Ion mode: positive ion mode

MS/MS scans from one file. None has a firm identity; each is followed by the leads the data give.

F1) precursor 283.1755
strong (>30%): 89.060 [C4H9O2+]
medium (5-30%): 67.054 [C5H7+] 113.964 133.086 [C6H13O3+] 137.097 [C9H13O+] 218.874
weak (<5%): 172.864 196.088 209.055
Likely Hexaethylene glycol, OCCOCCOCCOCCOCCOCCO or a close isomer (C12H26O7, [M+H]+).
Candidates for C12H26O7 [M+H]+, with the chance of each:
Hexaethylene glycol, OCCOCCOCCOCCOCCOCCO: 30%
none of these: 70%

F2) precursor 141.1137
strong (>30%): 141.113 [C6H13N4+ (precursor)]
medium (5-30%): 69.045 [C3H5N2+ (C3H8N2 lost)] 71.049 73.028 80.037 [C4H4N2+•] 85.076 [C4H9N2+ (C2H4N2 lost)] 95.049 [C4H5N3+•] 98.962 112.086 [C5H10N3+ (CH3N lost)] 117.975 127.966
weak (<5%): 71.060 [C3H7N2+ (C3H6N2 lost)] 114.057
[M+H]+ of C6H12N4; a weak lead is Methenamine, C1N2CN3CN1CN(C2)C3 or something close to it.
Candidates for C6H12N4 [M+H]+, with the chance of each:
Methenamine, C1N2CN3CN1CN(C2)C3: 47%
1,3,5,7-tetrazatricyclo[5.1.1.13,5]decane, C1N2CN1CN1CN(C1)C2: 3%
none of these: 50%

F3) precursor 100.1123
strong (>30%): 100.112 [C6H14N+ (precursor)]
medium (5-30%): 54.034 55.054 [C4H7+ (C2H7N lost)] 58.065 [C3H8N+ (C3H6 lost)] 74.096 [C4H12N+ (C2H2 lost)] 82.053 83.085 [C6H11+ (NH3 lost)]
weak (<5%): 57.035 59.060 72.045 83.060
Tentatively Cyclohexylamine, NC1CCCCC1 (C6H13N, [M+H]+). Likely class: Organonitrogen compounds.
Candidates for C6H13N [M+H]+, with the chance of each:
Cyclohexylamine, NC1CCCCC1: 53%
1,2-dimethylcyclobutan-1-amine, CC1CCC1(C)N: 13%
Hexamethyleneimine, C1CCCNCC1: 6%
none of these: 28%

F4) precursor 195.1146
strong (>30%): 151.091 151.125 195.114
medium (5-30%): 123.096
Tentative composition C8H20O3P+.

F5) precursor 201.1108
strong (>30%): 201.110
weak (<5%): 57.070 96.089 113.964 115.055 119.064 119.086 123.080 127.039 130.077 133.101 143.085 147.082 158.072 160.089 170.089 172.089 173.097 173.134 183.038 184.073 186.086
Small ions: 133.101 C10H13+, 127.039 C6H7O3+, 123.080 C8H11O+, 57.070 C4H9+.

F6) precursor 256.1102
strong (>30%): 166.042 [C9H9ClN+ (C4H10O2 lost)] 238.100 [C13H17ClNO+ (H2O lost)]
medium (5-30%): 59.061 139.031 [C8H8Cl+] 167.025 [C9H8ClO+ (C4H11NO lost)] 167.053 172.864 199.180 207.961
Tentatively Radafaxine, CC1NC(C)(C)COC1(O)c1cccc(Cl)c1 (C13H18ClNO2, [M+H]+). Likely class: Oxazinanes.
Candidates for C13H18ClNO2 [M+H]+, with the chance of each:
Radafaxine, CC1NC(C)(C)COC1(O)c1cccc(Cl)c1: 61%
hydroxybupropion, CC(NC(C)(C)CO)C(=O)c1cccc(Cl)c1: 16%
2-(4-chlorophenyl)-3,5,5-trimethylmorpholin-2-ol, CC1NC(C)(C)COC1(O)c1ccc(Cl)cc1: 11%
none of these: 12%

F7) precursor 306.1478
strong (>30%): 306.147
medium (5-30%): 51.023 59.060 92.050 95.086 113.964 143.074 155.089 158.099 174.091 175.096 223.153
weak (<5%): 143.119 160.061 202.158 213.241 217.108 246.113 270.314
Small ions: 95.086 C7H11+, 92.050 C6H6N+, 59.060 C2H7N2+, 51.023 C4H3+.

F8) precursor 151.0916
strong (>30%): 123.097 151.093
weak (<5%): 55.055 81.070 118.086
Neutral losses: CO to 123.097.

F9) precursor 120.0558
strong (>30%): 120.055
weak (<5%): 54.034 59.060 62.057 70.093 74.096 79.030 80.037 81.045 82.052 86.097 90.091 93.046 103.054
Tentative composition C6H6N3+.

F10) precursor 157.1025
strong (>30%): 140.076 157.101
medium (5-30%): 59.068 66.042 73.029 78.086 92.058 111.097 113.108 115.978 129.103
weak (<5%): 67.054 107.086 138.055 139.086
Neutral losses: NH3 to 140.076, CH2O2 to 111.097.

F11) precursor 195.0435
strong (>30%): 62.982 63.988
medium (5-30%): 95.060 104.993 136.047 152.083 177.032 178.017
Neutral losses: NH3 to 178.017, H2O to 177.032.

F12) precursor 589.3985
strong (>30%): 421.210 [C21H33N4OS2+] 477.271 [C25H41N4OS2+] 533.335 [C29H49N4OS2+ (C4H8 lost)] 589.397 [C33H57N4OS2+ (precursor)]
medium (5-30%): 250.101 [C12H16N3OS+] 289.136 [C16H21N2OS+] 306.163 [C16H24N3OS+]
weak (<5%): 57.070 [C4H9+] 59.060 [C2H7N2+] 65.038 [C5H5+] 119.086 [C9H11+] 163.113 166.122 [C10H16NO+] 191.117 [C11H15N2O+] 231.098 [C10H19N2S2+] 233.076 309.083 [C13H17N4OS2+] 326.215 327.077 418.287 [C24H40N3OS+] 484.125 527.299
Tentatively CCCCCCCCSc1nc(Nc2cc(C(C)(C)C)c(O)c(C(C)(C)C)c2)nc(SCCCCCCCC)n1 (C33H56N4OS2, [M+H]+). Likely class: Thioethers.
Candidates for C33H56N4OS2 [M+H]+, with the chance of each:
CCCCCCCCSc1nc(Nc2cc(C(C)(C)C)c(O)c(C(C)(C)C)c2)nc(SCCCCCCCC)n1: 69%
none of these: 31%

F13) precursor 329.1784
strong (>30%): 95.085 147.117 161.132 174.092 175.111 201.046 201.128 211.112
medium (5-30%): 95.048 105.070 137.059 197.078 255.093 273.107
Candidate ion formulas, none certain: C20H26ClN2+ (78% of fragment height). Under C20H26ClN2+: fragments: 255.093 C17H16Cl+, 201.046 C13H10Cl+, 161.132 C12H17+, 147.117 C11H15+, 105.070 C8H9+, 95.085 C7H11+.

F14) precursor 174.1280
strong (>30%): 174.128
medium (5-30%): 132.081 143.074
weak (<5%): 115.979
Likely formula C12H15N ([M+H]+, ion C12H16N+).

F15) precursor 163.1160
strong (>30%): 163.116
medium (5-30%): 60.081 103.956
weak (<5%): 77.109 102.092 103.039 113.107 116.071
No confident match or formula.

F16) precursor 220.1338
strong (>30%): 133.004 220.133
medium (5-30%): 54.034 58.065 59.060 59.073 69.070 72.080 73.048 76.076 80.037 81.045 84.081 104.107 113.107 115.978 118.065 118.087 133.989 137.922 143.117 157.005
Small ions: 118.065 C8H8N+, 113.107 C6H13N2+, 84.081 C5H10N+, 76.076 C3H10NO+, 72.080 C4H10N+, 69.070 C5H9+, 59.060 C2H7N2+, 58.065 C3H8N+, 54.034 C3H4N+.

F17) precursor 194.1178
strong (>30%): 194.118 [C11H16NO2+ (precursor)]
medium (5-30%): 58.065 [C3H8N+] 135.044 [C8H7O2+ (C3H9N lost)]
weak (<5%): 59.060 83.951 97.076 107.050 [C7H7O+ (C4H9NO lost)] 110.009 133.097
Tentatively (4-carboxyphenyl)methyl-trimethylazanium, C[N+](C)(C)Cc1ccc(C(=O)O)cc1 (C11H16NO2, [M]+).
Candidates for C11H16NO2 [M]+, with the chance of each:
(4-carboxyphenyl)methyl-trimethylazanium, C[N+](C)(C)Cc1ccc(C(=O)O)cc1: 55%
(3-carboxyphenyl)methyl-trimethylazanium, C[N+](C)(C)Cc1cccc(C(=O)O)c1: 6%
none of these: 39%

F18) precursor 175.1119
strong (>30%): 175.112 [C12H15O+ (precursor)]
medium (5-30%): 92.900 147.080 [C10H11O+ (C2H4 lost)] 157.102 [C12H13+ (H2O lost)]
weak (<5%): 55.054 [C4H7+] 67.054 [C5H7+] 72.081 83.049 [C5H7O+ (C7H8 lost)] 91.054 [C7H7+ (C5H8O lost)] 95.085 [C7H11+ (C5H4O lost)] 105.070 [C8H9+ (C4H6O lost)] 106.073 119.086 [C9H11+ (C3H4O lost)] 121.101 [C9H13+ (C3H2O lost)] 129.070 [C10H9+ (C2H6O lost)] 133.029 133.101 [C10H13+ (C2H2O lost)] 133.927 142.078 147.117 [C11H15+ (CO lost)] 160.054 160.120
Ion formula C12H15O+; adduct and structure open.
Candidates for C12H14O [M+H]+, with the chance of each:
3,5-dimethyltricyclo[4.4.0.01,5]deca-7,9-dien-4-one, CC1CC23C=CC=CC2C3(C)C1=O: 4%
1-methyltricyclo[7.1.1.02,7]undeca-2(7),4-dien-10-one, CC12CC(CC3=C1CC=CC3)C2=O: 3%
11-methyltetracyclo[6.2.1.02,10.03,7]undec-4-en-9-one, CC1C2C(=O)C3C1C3C1C=CCC12: 3%
none of these: 90%

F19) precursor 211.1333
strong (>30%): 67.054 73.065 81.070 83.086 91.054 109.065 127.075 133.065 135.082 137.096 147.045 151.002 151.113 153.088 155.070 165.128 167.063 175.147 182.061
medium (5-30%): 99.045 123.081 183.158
Neutral losses: CH2O2 to 165.128, C4H8 to 155.070, C2H4O2 to 151.113. Small ions: 165.128 C11H17O+, 155.070 C8H11O3+, 137.096 C9H13O+, 123.081 C8H11O+, 109.065 C7H9O+, 91.054 C7H7+, 83.086 C6H11+, 81.070 C6H9+, 73.065 C4H9O+, 67.054 C5H7+.

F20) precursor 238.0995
strong (>30%): 180.121 207.056 [C12H12ClO+ (CH5N lost)] 238.101 [C13H17ClNO+ (precursor)]
medium (5-30%): 53.039 [C4H5+] 80.057 112.047 118.065 [C8H8N+] 122.096 [C8H12N+] 125.016 [C7H6Cl+ chlorobenzyl] 134.104 152.025 [C8H7ClN+ (C5H10O lost)] 162.033 175.097 179.063 [C11H12Cl+ (C2H5NO lost)] 180.102 181.124 192.058 [C11H11ClN+ (C2H6O lost)] 197.073 [C11H14ClO+ (C2H3N lost)] 220.088 [C13H15ClN+ (H2O lost)] 220.170 221.127 236.126
[M+H]+ of C13H16ClNO, probably Ketamine, CNC1(c2ccccc2Cl)CCCCC1=O. Likely class: Benzene and substituted derivatives.
Candidates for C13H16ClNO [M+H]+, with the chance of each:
Ketamine, CNC1(c2ccccc2Cl)CCCCC1=O: 71%
2-(3-chlorophenyl)-2-(methylamino)cyclohexan-1-one, CNC1(c2cccc(Cl)c2)CCCCC1=O: 7%
2-(4-chlorophenyl)-2-(methylamino)cyclohexan-1-one, CNC1(c2ccc(Cl)cc2)CCCCC1=O: 3%
none of these: 19%

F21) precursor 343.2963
strong (>30%): 240.232 [C15H30NO+]
medium (5-30%): 81.045 [C4H5N2+] 95.085 [C7H11+] 109.101 [C8H13+] 135.080 [C9H11O+] 161.095 [C11H13O+] 183.176 259.862 280.132
weak (<5%): 58.065 [C3H8N+] 160.100 326.984
Ion formula C19H39N2O3+; adduct and structure open. Likely class: Carboxylic acids and derivatives.
Candidates, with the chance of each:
Lauramidopropyl betaine, CCCCCCCCCCCC(=O)NCCC[N+](C)(C)CC(=O)[O-] as [M+H]+: 30%
acetyloxy-[3-(dodecanoylamino)propyl]-dimethylazanium, CCCCCCCCCCCC(=O)NCCC[N+](C)(C)OC(C)=O as [M]+: 5%
none of these: 65%

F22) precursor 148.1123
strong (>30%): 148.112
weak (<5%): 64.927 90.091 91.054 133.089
Ion formula C10H14N+; adduct and structure open.
